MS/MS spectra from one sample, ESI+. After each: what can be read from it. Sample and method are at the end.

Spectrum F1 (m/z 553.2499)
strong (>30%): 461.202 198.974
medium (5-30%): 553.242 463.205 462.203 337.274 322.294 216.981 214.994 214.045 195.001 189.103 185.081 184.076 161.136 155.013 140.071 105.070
Fragments with one fitting formula: 140.071 C7H10NO2+, 105.070 C8H9+. tR 6.9 min.

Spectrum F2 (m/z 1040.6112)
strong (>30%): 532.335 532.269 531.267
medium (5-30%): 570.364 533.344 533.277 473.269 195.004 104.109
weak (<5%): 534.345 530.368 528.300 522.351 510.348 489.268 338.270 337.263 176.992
Ion formula probably C46H96N3O18P2+. Another ion of the same compound would help confirm this. Much of the strong signal is not assigned to this ion. tR 6.9 min.

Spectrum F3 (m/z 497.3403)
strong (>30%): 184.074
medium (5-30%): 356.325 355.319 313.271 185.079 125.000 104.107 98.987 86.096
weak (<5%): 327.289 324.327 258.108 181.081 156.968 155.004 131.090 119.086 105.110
Composition C24H51NO7P+; not identified further. The selected precursor is its M+1 isotope peak. tR 7.6 min.

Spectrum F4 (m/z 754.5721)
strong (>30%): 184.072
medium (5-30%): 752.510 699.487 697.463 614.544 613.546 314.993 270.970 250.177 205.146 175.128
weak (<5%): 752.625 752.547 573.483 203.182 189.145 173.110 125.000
Ion formula probably C43H81NO7P+. tR 9.5 min.

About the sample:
Sample origin: Mus musculus
Mass spectrometer: maXis 4G
Treatment: vehicle
Extract: methanol-water (7:3)
Material: duodenum
Title: Bile acids gavage experiment
Keywords: bile acids, mice
